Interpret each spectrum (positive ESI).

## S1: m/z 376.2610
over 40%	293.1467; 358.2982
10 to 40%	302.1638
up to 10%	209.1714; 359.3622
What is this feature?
Best ion formula, uncertain: C21H34N3O3+. This scan alone may not settle the call. Much of the strong signal is not assigned to this ion. RT 3.9 min.

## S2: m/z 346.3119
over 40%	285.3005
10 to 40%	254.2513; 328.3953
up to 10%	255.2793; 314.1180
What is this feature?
The ion is C23H40NO+. This scan alone may not settle the call. RT 3.9 min.

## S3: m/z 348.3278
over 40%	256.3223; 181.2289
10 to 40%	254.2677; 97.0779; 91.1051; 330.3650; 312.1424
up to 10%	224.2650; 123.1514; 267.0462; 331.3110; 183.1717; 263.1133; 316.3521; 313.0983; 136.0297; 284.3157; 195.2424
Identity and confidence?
Best ion formula, uncertain: C23H42NO+. This scan alone may not settle the call. Much of the strong signal is not assigned to this ion. RT 4.0 min.

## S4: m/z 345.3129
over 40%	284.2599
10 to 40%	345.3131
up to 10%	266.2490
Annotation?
Best ion formula, uncertain: C19H41N2O3+. RT 4.0 min.
Peak formulas, by exact mass: 266.2490 C17H32NO+ (C2H9NO2 lost); 284.2599 C17H34NO2+ (C2H7NO lost); 345.3131 C19H41N2O3+ precursor
Structure candidates for C19H40N2O3 [M+H]+, most likely first: C[N+](C)([O-])CCCNC(=O)CCCCCCCCCCCCCO (in silico), p=13%; not listed, p=87%

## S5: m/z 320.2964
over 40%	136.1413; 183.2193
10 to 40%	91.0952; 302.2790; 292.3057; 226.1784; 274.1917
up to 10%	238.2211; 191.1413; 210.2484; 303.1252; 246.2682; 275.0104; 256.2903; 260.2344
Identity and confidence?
Best ion formula, uncertain: C21H38NO+. This scan alone may not settle the call. Much of the strong signal is not assigned to this ion. RT 4.1 min.

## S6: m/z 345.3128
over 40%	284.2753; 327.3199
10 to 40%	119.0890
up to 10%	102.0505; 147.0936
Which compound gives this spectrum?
Best ion formula, uncertain: C19H41N2O3+. This scan alone may not settle the call. Much of the strong signal is not assigned to this ion. RT 4.2 min.

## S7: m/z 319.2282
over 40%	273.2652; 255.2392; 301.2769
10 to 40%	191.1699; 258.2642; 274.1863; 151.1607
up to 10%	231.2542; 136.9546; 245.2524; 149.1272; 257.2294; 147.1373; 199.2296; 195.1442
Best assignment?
Best ion formula, uncertain: C20H31O3+. This scan alone may not settle the call. Much of the strong signal is not assigned to this ion. RT 4.3 min.

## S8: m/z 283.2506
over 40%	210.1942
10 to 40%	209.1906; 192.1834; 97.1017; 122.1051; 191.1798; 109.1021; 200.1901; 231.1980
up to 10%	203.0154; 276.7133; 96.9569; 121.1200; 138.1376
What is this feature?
Not annotated. RT 4.4 min.

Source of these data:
Species: Homo sapiens
MS platform: LTQ Orbitrap Velos
This injection: time: 48 h; material: cells; strain: HEK293T
Project: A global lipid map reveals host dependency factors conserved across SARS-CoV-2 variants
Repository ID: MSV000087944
